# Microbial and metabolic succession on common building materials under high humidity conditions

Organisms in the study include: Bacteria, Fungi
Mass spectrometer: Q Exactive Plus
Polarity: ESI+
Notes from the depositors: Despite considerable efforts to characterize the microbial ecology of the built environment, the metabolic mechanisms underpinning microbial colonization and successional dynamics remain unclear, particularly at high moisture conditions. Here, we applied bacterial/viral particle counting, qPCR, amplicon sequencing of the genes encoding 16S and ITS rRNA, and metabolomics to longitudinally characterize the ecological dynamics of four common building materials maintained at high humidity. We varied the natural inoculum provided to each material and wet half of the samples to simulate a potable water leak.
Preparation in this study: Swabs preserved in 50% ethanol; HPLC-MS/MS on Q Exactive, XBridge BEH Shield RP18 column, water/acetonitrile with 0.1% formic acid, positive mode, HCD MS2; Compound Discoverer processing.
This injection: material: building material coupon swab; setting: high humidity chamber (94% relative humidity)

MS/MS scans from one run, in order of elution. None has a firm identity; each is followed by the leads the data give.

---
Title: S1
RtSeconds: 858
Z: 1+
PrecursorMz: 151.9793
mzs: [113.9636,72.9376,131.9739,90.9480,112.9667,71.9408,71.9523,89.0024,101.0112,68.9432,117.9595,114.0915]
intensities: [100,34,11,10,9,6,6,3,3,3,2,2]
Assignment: Reads as inorganic or metal-containing ion. Confidence 0.65.

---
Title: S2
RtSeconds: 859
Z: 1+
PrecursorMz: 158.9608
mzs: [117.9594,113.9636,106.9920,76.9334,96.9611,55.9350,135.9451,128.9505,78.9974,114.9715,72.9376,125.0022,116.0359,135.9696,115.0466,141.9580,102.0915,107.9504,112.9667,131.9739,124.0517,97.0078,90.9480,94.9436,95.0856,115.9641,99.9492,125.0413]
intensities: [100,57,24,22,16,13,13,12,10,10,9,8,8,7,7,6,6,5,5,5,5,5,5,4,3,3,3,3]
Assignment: Reads as inorganic or metal-containing ion. Confidence 0.80.

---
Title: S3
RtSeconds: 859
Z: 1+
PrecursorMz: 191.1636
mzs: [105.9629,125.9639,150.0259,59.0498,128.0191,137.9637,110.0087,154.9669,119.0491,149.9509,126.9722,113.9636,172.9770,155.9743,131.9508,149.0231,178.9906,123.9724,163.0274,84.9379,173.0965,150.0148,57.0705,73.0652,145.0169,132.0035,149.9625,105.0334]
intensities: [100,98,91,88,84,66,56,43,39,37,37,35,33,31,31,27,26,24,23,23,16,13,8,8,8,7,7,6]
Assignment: Composition C10H23O3+; not identified further. This scan alone may not settle the call. Much of the strong signal is not assigned to this ion.

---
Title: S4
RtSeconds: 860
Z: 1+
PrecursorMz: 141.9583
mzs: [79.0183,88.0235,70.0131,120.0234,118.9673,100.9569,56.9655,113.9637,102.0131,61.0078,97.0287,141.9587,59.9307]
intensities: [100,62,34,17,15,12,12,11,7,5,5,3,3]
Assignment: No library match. No formula scored well. Precursor loses CO to 113.9637.

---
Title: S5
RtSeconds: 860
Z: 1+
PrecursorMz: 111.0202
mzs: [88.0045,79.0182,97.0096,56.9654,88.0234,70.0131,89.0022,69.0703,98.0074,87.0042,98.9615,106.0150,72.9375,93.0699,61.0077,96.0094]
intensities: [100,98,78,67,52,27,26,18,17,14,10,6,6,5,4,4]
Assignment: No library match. No formula scored well.

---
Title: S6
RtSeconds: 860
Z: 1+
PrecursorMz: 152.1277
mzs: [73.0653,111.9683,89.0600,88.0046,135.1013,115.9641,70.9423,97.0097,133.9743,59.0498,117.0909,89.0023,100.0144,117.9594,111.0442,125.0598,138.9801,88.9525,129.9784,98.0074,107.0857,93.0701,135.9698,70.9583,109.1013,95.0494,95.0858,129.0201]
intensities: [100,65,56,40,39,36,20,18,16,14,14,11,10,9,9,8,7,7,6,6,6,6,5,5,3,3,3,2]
ann: ["C4H9O+",null,"C4H9O2+",null,"C6H15O3+",null,null,null,null,"C3H7O+","C6H13O2+",null,null,null,null,null,null,null,null,null,null,null,null,null,null,null,null,null]
Assignment: Tentatively 2-(2-Ethoxyethoxy)ethanol, CCOCCOCCO (C6H14O3, [M+NH4]+). Confidence 0.63.
Candidates for C6H14O3 [M+NH4]+, with the chance of each: 2-(2-Ethoxyethoxy)ethanol, CCOCCOCCO: 0.63 | none of these: 0.37

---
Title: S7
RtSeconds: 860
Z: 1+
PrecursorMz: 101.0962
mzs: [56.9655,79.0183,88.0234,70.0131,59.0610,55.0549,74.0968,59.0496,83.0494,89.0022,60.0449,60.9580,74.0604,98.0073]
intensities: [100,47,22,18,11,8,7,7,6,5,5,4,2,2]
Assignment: Best ion formula, uncertain: C6H13O+. This scan alone may not settle the call. Much of the strong signal is not assigned to this ion.

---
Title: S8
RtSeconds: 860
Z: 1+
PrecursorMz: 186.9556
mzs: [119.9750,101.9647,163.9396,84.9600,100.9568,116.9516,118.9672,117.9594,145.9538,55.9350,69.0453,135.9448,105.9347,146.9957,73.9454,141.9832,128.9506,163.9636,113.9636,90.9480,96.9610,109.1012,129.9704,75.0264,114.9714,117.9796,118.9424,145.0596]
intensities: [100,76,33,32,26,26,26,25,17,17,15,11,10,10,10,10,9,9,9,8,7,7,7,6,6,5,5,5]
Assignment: Reads as inorganic or metal-containing ion. Confidence 0.80.

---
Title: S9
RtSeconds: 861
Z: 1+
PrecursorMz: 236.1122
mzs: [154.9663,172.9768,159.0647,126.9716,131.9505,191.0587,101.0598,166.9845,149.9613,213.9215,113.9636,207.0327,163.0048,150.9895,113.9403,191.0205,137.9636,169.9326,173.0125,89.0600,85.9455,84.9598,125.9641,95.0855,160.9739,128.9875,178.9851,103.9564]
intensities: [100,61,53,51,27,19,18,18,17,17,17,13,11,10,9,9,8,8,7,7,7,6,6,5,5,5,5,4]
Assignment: Likely formula C9H14O6 ([M+NH4]+, ion C9H18NO6+). Much of the strong signal is not assigned to this ion.

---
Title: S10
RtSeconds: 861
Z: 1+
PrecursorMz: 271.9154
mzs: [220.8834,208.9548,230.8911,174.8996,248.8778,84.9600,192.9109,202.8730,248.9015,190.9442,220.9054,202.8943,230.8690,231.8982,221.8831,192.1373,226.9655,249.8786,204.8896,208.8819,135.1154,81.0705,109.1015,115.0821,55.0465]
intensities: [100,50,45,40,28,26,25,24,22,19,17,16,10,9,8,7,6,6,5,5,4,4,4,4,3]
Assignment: Reads as inorganic or metal-containing ion. Confidence 0.80.

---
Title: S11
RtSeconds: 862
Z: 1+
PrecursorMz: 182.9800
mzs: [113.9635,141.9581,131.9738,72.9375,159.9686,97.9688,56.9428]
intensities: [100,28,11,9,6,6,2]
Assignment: Reads as inorganic or metal-containing ion. Confidence 0.80.

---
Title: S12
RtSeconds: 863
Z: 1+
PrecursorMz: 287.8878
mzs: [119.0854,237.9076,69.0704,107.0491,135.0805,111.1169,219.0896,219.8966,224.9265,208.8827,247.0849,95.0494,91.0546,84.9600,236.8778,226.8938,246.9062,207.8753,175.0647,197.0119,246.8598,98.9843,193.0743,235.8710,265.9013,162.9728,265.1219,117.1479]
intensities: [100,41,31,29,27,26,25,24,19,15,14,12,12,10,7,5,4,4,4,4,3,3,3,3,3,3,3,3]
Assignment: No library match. No formula scored well. Low-mass fragments fit 69.0704 C5H9+.

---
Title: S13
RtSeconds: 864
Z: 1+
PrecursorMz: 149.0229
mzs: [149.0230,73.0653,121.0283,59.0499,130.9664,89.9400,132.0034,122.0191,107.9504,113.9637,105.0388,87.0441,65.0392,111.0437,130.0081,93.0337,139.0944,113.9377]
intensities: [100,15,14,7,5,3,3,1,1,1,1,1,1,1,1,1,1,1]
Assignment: Composition C8H5O3+; not identified further. This scan alone may not settle the call.

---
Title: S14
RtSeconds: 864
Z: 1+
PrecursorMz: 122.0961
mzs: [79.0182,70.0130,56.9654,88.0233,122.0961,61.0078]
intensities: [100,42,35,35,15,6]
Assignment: Composition C8H12N+; not identified further. This scan alone may not settle the call. Much of the strong signal is not assigned to this ion.

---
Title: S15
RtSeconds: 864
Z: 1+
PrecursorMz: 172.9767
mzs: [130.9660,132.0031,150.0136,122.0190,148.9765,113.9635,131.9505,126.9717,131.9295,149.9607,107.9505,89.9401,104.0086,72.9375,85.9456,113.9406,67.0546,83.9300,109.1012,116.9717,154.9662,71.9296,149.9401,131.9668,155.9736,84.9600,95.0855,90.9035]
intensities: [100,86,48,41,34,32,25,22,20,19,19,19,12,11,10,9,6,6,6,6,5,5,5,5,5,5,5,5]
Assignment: Reads as inorganic or metal-containing ion. Confidence 0.80.

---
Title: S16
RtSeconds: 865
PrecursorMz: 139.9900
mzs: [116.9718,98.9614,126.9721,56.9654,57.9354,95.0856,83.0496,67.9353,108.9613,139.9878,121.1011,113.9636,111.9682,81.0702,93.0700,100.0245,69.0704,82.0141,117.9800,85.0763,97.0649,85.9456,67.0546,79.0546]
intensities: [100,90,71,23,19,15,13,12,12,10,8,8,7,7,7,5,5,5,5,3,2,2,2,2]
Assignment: Reads as inorganic or metal-containing ion. This scan alone may not settle the call. Confidence 0.78.

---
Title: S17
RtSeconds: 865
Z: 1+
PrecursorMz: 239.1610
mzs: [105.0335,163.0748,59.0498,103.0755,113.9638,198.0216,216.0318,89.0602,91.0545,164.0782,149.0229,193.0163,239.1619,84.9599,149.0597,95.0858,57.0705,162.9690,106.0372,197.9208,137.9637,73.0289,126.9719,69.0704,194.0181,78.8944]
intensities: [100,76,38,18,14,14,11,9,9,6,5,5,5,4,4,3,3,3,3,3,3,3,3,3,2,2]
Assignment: Best ion formula, uncertain: C12H24NaO3+. This spectrum alone may not be enough to confirm it.

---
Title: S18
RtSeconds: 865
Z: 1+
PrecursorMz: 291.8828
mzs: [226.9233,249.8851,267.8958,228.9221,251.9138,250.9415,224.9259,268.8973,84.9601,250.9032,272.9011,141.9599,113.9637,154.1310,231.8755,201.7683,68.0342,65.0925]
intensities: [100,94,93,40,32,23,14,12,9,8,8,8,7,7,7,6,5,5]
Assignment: Reads as inorganic or metal-containing ion. Confidence 0.80.

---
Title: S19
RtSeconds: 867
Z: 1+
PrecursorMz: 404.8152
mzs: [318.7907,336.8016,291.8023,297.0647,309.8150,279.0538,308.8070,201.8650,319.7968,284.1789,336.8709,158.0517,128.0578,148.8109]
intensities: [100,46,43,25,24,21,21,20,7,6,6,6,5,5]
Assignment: Reads as inorganic or metal-containing ion. Confidence 0.80.
